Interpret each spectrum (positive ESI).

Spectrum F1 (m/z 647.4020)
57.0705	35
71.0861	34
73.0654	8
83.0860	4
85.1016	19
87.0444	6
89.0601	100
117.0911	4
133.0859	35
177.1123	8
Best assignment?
Small ions: 133.0859 C6H13O3+, 89.0601 C4H9O2+, 87.0444 C4H7O2+, 85.1016 C6H13+, 71.0861 C5H11+. RT 5.7 min.

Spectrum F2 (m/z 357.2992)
67.0547	57	C5H7+
69.0704	83	C5H9+
81.0703	83	C6H9+
83.0860	70	C6H11+
95.0858	86	C7H11+
97.1014	53	C7H13+
109.1013	50	C8H13+
121.1011	100	C9H13+
135.1167	81	C10H15+
247.2416	52	C18H31+
Identity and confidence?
A weak lead: MG 18:1, C21H40O4, [M+H]+. RT 6.0 min.

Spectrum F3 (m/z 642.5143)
57.0341	20	C3H5O+
57.0705	51	C4H9+
71.0860	78	C5H11+
75.0445	10	C3H7O2+
87.0444	11	C4H7O2+
89.0601	100	C4H9O2+
101.0600	12	C5H9O2+
113.1326	8	C8H17+
133.0858	46	C6H13O3+
177.1119	12	C8H17O4+
Which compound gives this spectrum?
[M+NH4]+ of C33H68O10; a weak lead is CCCCCCCCCCCCCCCOCCOCCOCCOCCOCCOCCOCCOCCOCCO or something close to it. Class: Glycerolipids. RT 6.0 min.

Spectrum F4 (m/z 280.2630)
55.0549	38	C4H7+
67.0548	56	C5H7+
69.0704	75	C5H9+
81.0703	95	C6H9+
83.0859	65	C6H11+
95.0858	100	C7H11+
97.1014	45	C7H13+
109.1013	64	C8H13+
245.2260	45	C18H29+
263.2363	53	C18H31O+
Identity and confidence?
A weak lead: FA 18:2 amide, C18H33NO, [M+H]+. RT 5.8 min.

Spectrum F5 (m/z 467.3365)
55.0548	24	C4H7+
67.0547	88	C5H7+
81.0702	47	C6H9+
83.0858	42	C6H11+
93.0701	25	C7H9+
95.0856	38	C7H11+
109.1013	100	C8H13+
173.1178	30	C9H17O3+
277.2163	26	C18H29O2+
431.3167	42	C27H43O4+
Identity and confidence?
Tentative composition C27H47O6+. RT 5.5 min.

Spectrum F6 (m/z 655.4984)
57.0705	37	C4H9+
71.0861	34	C5H11+
73.0653	8	C4H9O+
74.0968	4
85.1016	18	C6H13+
87.0445	7	C4H7O2+
89.0601	100	C4H9O2+
117.0909	5	C6H13O2+
133.0859	28	C6H13O3+
177.1120	5	C8H17O4+
Annotation?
[M+H]+ of C34H70O11; a weak lead is CCCCCCCCCCCCCCOCCOCCOCCOCCOCCOCCOCCOCCOCCOCCO or something close to it. RT 5.9 min.
Possible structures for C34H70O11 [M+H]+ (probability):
- 68% CCCCCCCCCCCCCCOCCOCCOCCOCCOCCOCCOCCOCCOCCOCCO
- 32% none of these

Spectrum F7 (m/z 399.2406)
57.0705	46	C4H9+
71.0861	39	C5H11+
85.1017	23	C6H13+
89.0601	100	C4H9O2+
107.0703	8	C4H11O3+
133.0860	20	C6H13O3+
142.9388	13
151.0966	34	C6H15O4+
186.1483	8
296.2941	24
Annotation?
[M+H]+ of C18H38O7S; a weak lead is 2-[2-(2-dodecoxyethoxy)ethoxy]ethyl hydrogen sulfate, CCCCCCCCCCCCOCCOCCOCCOS(=O)(=O)O or something close to it. Class: Organic sulfuric acids and derivatives. RT 5.9 min.
Possible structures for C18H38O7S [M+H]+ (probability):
- 62% 2-[2-(2-dodecoxyethoxy)ethoxy]ethyl hydrogen sulfate, CCCCCCCCCCCCOCCOCCOCCOS(=O)(=O)O
- 38% none of these

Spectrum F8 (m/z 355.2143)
57.0705	35	C4H9+
71.0861	23	C5H11+
85.1016	11	C6H13+
89.0601	50	C4H9O2+
107.0705	100	C4H11O3+
What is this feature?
[M+H]+ of C16H34O6S; probably 2-(2-dodecoxyethoxy)ethyl hydrogen sulfate, CCCCCCCCCCCCOCCOCCOS(=O)(=O)O or a near isomer. Class: Organic sulfuric acids and derivatives. RT 5.7 min.
Possible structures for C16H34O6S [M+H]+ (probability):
- 72% 2-(2-dodecoxyethoxy)ethyl hydrogen sulfate, CCCCCCCCCCCCOCCOCCOS(=O)(=O)O
- 28% none of these

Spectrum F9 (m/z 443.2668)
57.0705	34	C4H9+
71.0861	29	C5H11+
85.1016	19	C6H13+
89.0601	100	C4H9O2+
107.0705	7	C4H11O3+
133.0859	32	C6H13O3+
142.9384	28
151.0965	5	C6H15O4+
177.1118	6	C8H17O4+
195.1224	17	C8H19O5+
Best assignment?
[M+H]+ of C20H42O8S; a weak lead is CCCCCCCCCCCCOCCOCCOCCOCCOS(=O)(=O)O or something close to it. Class: Organic sulfuric acids and derivatives. RT 5.9 min.
Possible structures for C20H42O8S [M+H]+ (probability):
- 51% CCCCCCCCCCCCOCCOCCOCCOCCOS(=O)(=O)O
- 49% none of these

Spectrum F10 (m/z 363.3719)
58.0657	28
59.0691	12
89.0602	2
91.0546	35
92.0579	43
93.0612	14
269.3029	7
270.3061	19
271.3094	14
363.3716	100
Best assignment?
Small ions: 91.0546 C7H7+, 89.0602 C4H9O2+. RT 5.6 min.

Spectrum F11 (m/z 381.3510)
57.0705	52	C4H9+
71.0861	51	C5H11+
81.0703	98	C6H9+
95.0858	64	C7H11+
109.1014	44	C8H13+
133.1011	56	C10H13+
145.1010	100	C11H13+
147.1164	53	C11H15+
159.1168	79	C12H15+
381.3511	93	precursor
Which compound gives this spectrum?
Likely formula C28H48O2 ([M+H-2H2O]+, ion C28H45+). Class: Steroids and steroid derivatives. RT 5.9 min.
Possible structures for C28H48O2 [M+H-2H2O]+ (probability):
- 10% CC(C)C(C)CCC(C)C1CCC2C3C(O)C=C4CC(O)CCC4(C)C3CCC12C
- 90% none of these

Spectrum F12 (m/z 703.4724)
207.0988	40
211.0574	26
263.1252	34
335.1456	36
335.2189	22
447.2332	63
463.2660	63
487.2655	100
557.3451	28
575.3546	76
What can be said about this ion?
Unknown. RT 6.1 min.

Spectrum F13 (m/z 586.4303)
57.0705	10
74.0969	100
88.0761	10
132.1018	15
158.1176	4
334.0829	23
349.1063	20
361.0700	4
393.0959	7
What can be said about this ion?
Tentative formulas, best first: C32H60NO8+ (58% of fragment height). Small ions: 132.1018 C6H14NO2+, 88.0761 C4H10NO+, 74.0969 C4H12N+. RT 6.0 min.

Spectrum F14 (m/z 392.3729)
57.0705	14	C4H9+
71.0860	5	C5H11+
74.0969	100
86.0968	8
89.0601	10
132.1019	4
178.0860	4
361.0701	8
374.2673	3
Annotation?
Tentative composition C22H50NO4+. RT 5.9 min.

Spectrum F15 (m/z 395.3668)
57.0705	45	C4H9+
69.0704	50	C5H9+
71.0861	44	C5H11+
81.0703	100	C6H9+
95.0858	59	C7H11+
133.1011	59	C10H13+
145.1010	96	C11H13+
147.1166	54	C11H15+
159.1167	89	C12H15+
395.3668	86	precursor
Best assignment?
Likely formula C29H50O2 ([M+H-2H2O]+, ion C29H47+). Class: Steroids and steroid derivatives. RT 6.0 min.

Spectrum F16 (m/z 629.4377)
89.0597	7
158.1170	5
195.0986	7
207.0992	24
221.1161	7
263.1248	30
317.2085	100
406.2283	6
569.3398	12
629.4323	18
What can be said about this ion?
Small ions: 89.0597 C4H9O2+. RT 5.6 min.

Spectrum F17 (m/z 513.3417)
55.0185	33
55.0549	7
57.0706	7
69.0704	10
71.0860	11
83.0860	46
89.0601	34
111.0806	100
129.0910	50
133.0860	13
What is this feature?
Tentative formulas, best first: C28H49O8+ (77% of fragment height). Top candidate: [M+H]+ of C28H48O8. If C28H49O8+: assigned ions: 129.0910 C7H13O2+, 111.0806 C7H11O+, 83.0860 C6H11+, 71.0860 C5H11+, 69.0704 C5H9+, 57.0706 C4H9+, 55.0549 C4H7+, 55.0185 C3H3O+. RT 6.0 min.

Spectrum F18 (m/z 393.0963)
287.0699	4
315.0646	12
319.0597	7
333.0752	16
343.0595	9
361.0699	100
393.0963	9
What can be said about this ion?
Likely formula C22H16O7 ([M+H]+, ion C22H17O7+). RT 5.9 min.

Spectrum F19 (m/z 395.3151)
57.0705	100	C4H9+
69.0704	26	C5H9+
71.0860	88	C5H11+
81.0704	18	C6H9+
83.0859	22	C6H11+
85.1015	46	C6H13+
95.0857	17	C7H11+
137.0597	18	C8H9O2+
151.0753	21	C9H11O2+
163.0757	19	C10H11O2+
Identity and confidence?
Likely formula C24H42O4 ([M+H]+, ion C24H43O4+). RT 6.2 min.

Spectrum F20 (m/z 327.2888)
57.0341	35	C3H5O+
57.0705	100	C4H9+
69.0704	21	C5H9+
71.0860	72	C5H11+
81.0703	33	C6H9+
83.0859	27	C6H11+
85.1015	40	C6H13+
95.0858	50	C7H11+
109.1013	26	C8H13+
327.2885	73	precursor
Best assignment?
A weak lead: MG 17:0, C20H40O4, [M+H-H2O]+. RT 6.0 min.

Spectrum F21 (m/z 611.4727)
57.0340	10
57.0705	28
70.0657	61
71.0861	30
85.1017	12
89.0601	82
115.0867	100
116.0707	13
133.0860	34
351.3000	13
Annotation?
Small ions: 133.0860 C6H13O3+, 116.0707 C5H10NO2+, 115.0867 C5H11N2O+, 89.0601 C4H9O2+, 85.1017 C6H13+, 71.0861 C5H11+, 70.0657 C4H8N+. RT 5.9 min.

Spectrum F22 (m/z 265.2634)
57.0705	22	C4H9+
69.0453	75	C3H5N2+
69.0704	5	C5H9+
71.0861	14	C5H11+
81.0704	3
83.0860	3	C6H11+
85.1017	7	C6H13+
95.0858	3
121.1012	2
265.2635	100	precursor
What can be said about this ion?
Likely formula C17H32N2 ([M+H]+, ion C17H33N2+). RT 6.2 min.

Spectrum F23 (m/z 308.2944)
55.0547	15	C4H7+
57.0703	16	C4H9+
69.0704	27	C5H9+
72.0449	100	C3H6NO+
83.0857	15	C6H11+
95.0858	15	C7H11+
114.0912	17	C6H12NO+
128.1067	14	C7H14NO+
219.0383	18
308.2941	63	precursor
What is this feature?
A weak lead: FA 18:2 amide of dimethylamine, C20H37NO, [M+H]+. RT 6.1 min.

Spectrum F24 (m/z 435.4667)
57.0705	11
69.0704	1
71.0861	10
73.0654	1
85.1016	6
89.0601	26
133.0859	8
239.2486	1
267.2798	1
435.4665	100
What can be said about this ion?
Tentative composition C29H59N2+. This ion alone may not settle the call. RT 5.9 min.

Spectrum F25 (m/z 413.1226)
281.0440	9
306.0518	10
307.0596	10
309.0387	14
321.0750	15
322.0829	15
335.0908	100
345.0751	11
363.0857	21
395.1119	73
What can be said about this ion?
Likely formula C22H20O8 ([M+H]+, ion C22H21O8+). RT 5.6 min.

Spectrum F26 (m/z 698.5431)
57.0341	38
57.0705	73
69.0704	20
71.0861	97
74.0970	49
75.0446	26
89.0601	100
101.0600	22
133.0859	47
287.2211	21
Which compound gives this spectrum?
Small ions: 133.0859 C6H13O3+, 101.0600 C5H9O2+, 89.0601 C4H9O2+, 75.0446 C3H7O2+, 74.0970 C4H12N+, 71.0861 C5H11+, 69.0704 C5H9+. RT 6.1 min.

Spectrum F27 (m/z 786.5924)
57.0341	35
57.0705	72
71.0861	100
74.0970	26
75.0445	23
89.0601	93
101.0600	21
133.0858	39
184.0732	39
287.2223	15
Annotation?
Small ions: 133.0858 C6H13O3+, 101.0600 C5H9O2+, 89.0601 C4H9O2+, 75.0445 C3H7O2+, 74.0970 C4H12N+, 71.0861 C5H11+. RT 6.1 min.

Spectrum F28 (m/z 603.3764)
57.0705	33	C4H9+
69.0703	6	C5H9+
71.0860	33	C5H11+
73.0653	6	C4H9O+
83.0858	6	C6H11+
85.1016	22	C6H13+
89.0601	100	C4H9O2+
97.1013	5	C7H13+
133.0859	35	C6H13O3+
177.1116	8	C8H17O4+
Annotation?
[M+H]+ of C28H58O11S; a weak lead is CCCCCCCCCCCCCCOCCOCCOCCOCCOCCOCCOCCOS(=O)(=O)O or something close to it. Class: Organic sulfuric acids and derivatives. RT 5.7 min.
Possible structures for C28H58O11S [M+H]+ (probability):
- 51% CCCCCCCCCCCCCCOCCOCCOCCOCCOCCOCCOCCOS(=O)(=O)O
- 49% none of these

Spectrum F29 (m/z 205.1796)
57.0341	100	C3H5O+
57.0705	97	C4H9+
71.0860	90	C5H11+
75.0446	66	C3H7O2+
93.0550	56	C3H9O3+
113.9639	7
131.9742	4
149.0229	4
What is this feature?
Probably MG O-8:0, C11H24O3, as [M+H]+. RT 6.2 min.

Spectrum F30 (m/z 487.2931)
55.0185	6	C3H3O+
57.0705	38	C4H9+
71.0861	31	C5H11+
83.0860	13	C6H11+
85.1017	19	C6H13+
89.0601	100	C4H9O2+
111.0807	22	C7H11O+
129.0911	14	C7H13O2+
133.0859	35	C6H13O3+
487.2864	14
Best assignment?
[M+H]+ of C22H46O9S; a weak lead is C12-alkyl-5-ethoxy-sulfate, CCCCCCCCCCCCOCCOCCOCCOCCOCCOS(=O)(=O)O or something close to it. Class: Organic sulfuric acids and derivatives. RT 5.9 min.
Possible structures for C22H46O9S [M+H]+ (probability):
- 66% C12-alkyl-5-ethoxy-sulfate, CCCCCCCCCCCCOCCOCCOCCOCCOCCOS(=O)(=O)O
- 34% none of these

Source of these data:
Source: Streptomyces sp.
MS platform: Q Exactive HF
Project: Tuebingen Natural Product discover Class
Keywords: Natural compounds, Streptomyces
